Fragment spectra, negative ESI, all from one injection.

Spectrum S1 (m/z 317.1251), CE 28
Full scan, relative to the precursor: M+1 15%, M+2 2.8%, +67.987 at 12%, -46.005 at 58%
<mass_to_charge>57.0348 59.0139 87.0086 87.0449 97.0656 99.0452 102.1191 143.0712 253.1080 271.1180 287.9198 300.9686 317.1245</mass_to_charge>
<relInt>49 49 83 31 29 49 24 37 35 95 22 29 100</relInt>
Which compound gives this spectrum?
Ion formula C14H21O8-; adduct and structure open. Retention 645 s.
Peaks:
  m/z 317.1245 C14H21O8- (precursor)
  m/z 253.1080 C13H17O5- (CH2O2 + H2O lost)
  m/z 143.0712 C7H11O3-
  m/z 99.0452 C5H7O2-
  m/z 97.0656 C6H9O-
  m/z 87.0449 C4H7O2-
  m/z 87.0086 C3H3O3-
  m/z 59.0139 C2H3O2-
  m/z 57.0348 C3H5O-

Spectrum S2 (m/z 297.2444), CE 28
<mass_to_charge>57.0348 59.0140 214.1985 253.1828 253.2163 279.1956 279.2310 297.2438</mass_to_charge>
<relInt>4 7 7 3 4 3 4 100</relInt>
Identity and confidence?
Ion formula probably C18H33O3-. The spectrum may be mixed. Retention 644 s.

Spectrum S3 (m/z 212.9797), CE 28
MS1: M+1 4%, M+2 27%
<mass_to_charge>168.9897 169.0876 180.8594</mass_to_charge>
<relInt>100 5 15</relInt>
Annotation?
Tentatively PFBA, O=C(O)C(F)(F)C(F)(F)C(F)(F)F (C4HF7O2, [M-H]-). Likely class: Alkyl halides. Retention 642 s.
Peaks:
  m/z 168.9897 C3F7- (CO2 lost)
Structure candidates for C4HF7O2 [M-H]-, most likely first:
  PFBA, O=C(O)C(F)(F)C(F)(F)C(F)(F)F: 58%
  not listed: 42%

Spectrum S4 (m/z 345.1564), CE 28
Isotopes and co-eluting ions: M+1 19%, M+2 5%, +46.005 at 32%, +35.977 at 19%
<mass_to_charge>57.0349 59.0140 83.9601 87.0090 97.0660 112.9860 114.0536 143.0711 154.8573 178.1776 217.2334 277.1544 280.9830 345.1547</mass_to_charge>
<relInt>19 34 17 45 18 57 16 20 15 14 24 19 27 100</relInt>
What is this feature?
Ion formula probably C16H25O8-. A better scan would help confirm this. Retention 643 s.

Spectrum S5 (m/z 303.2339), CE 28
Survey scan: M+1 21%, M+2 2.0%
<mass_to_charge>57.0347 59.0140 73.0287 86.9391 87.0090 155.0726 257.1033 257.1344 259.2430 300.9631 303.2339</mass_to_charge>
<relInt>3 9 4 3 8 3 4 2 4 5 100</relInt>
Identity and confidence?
Ion formula C20H31O2-; adduct and structure open. A better scan would help confirm this. Retention 643 s.

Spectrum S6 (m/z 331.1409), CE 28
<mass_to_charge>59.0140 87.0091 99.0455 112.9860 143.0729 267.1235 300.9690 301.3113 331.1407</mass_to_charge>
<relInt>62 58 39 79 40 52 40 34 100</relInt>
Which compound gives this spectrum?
Ion formula probably C15H23O8-. This ion alone may not settle the call. The spectrum may be mixed. Retention 648 s.
Peaks:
  m/z 331.1407 C15H23O8- (precursor)
  m/z 267.1235 C14H19O5- (CH2O2 + H2O lost)
  m/z 99.0455 C5H7O2-
  m/z 87.0091 C3H3O3-
  m/z 59.0140 C2H3O2-

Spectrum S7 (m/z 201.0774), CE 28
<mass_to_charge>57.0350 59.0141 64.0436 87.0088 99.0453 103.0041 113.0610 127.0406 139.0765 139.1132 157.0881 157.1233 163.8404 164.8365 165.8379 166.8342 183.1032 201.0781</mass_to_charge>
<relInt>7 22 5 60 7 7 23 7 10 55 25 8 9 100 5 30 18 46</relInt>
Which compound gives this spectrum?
Ion formula probably C9H13O5-. The call may need more than this one scan. The spectrum may be mixed. Retention 648 s.

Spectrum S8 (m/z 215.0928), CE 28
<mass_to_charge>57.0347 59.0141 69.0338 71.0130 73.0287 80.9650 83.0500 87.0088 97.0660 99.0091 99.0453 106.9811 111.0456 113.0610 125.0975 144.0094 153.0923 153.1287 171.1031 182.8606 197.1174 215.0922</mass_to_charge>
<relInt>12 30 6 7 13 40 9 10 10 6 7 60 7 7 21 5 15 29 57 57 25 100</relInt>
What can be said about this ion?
Ion formula C10H15O5-; adduct and structure open. The spectrum may be mixed. Retention 648 s.

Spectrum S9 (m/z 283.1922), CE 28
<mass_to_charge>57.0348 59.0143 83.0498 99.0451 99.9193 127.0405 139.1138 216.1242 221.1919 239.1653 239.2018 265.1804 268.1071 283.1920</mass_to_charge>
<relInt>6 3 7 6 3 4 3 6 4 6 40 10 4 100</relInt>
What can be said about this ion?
Likely formula C16H28O4 ([M-H]-, ion C16H27O4-). The spectrum may be mixed. Retention 646 s.
Peaks:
  m/z 283.1920 C16H27O4- (precursor)
  m/z 265.1804 C16H25O3- (H2O lost)
  m/z 239.2018 C15H27O2- (CO2 lost)
  m/z 239.1653 C14H23O3- (C2H4O lost)
  m/z 221.1919 C15H25O- (CH2O3 lost)
  m/z 139.1138 C9H15O-
  m/z 127.0405 C6H7O3-
  m/z 99.0451 C5H7O2-
  m/z 83.0498 C5H7O-
  m/z 59.0143 C2H3O2-
  m/z 57.0348 C3H5O-

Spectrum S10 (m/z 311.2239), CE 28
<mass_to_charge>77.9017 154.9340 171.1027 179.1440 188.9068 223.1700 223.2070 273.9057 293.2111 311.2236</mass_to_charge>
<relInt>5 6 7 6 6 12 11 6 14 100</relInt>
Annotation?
Ion formula C18H31O4-; adduct and structure open. The spectrum may be mixed. Retention 647 s.

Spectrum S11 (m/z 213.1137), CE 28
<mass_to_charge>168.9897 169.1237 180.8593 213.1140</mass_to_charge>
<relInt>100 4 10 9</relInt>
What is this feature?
Ion formula C11H17O4-; adduct and structure open. This ion alone may not settle the call. Some main peaks are unassigned, so the spectrum may be mixed. The spectrum may be mixed. Retention 645 s.

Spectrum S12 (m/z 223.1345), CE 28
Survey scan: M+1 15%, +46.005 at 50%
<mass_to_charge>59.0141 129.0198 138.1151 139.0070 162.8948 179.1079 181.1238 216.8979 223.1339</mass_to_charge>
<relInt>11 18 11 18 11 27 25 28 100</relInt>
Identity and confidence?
Ion formula C13H19O3-; adduct and structure open. Retention 644 s.

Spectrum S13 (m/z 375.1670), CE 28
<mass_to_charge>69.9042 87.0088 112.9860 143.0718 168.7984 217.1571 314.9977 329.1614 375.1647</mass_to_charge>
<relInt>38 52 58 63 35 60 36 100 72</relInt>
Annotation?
Ion formula probably C17H27O9-. A better scan would help confirm this. The spectrum may be mixed. Retention 644 s.

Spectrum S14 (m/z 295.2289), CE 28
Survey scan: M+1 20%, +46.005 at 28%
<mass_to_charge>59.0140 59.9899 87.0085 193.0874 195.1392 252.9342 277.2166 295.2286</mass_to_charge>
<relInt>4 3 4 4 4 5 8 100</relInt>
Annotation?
Ion formula C18H31O3-; adduct and structure open. Retention 645 s.

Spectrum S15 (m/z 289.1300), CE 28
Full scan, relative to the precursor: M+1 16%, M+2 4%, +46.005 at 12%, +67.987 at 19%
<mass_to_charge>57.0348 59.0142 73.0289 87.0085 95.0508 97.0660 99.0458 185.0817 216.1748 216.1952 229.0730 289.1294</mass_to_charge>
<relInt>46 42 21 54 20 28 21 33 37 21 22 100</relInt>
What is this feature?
Ion formula probably C13H21O7-. Retention 645 s.
Peaks:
  m/z 289.1294 C13H21O7- (precursor)
  m/z 229.0730 C10H13O6- (C3H8O lost)
  m/z 185.0817 C9H13O4-
  m/z 99.0458 C5H7O2-
  m/z 97.0660 C6H9O-
  m/z 95.0508 C6H7O-
  m/z 87.0085 C3H3O3-
  m/z 73.0289 C3H5O2-
  m/z 59.0142 C2H3O2-
  m/z 57.0348 C3H5O-

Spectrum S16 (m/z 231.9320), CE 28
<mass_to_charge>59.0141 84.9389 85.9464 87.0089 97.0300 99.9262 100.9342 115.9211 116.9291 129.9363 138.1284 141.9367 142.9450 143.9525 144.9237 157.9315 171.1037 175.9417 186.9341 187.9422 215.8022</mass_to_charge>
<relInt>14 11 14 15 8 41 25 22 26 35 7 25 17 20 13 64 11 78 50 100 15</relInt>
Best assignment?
Likely inorganic or metal-containing ion. Retention 649 s.

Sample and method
Organism or sample type: Mus musculus
Instrument: Thermo Q Exactive HF hybrid Orbitrap
Preparation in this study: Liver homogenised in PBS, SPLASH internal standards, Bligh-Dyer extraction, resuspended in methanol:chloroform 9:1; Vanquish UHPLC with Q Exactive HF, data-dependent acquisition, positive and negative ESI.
Material: liver
Medium: standard chow diet
Project: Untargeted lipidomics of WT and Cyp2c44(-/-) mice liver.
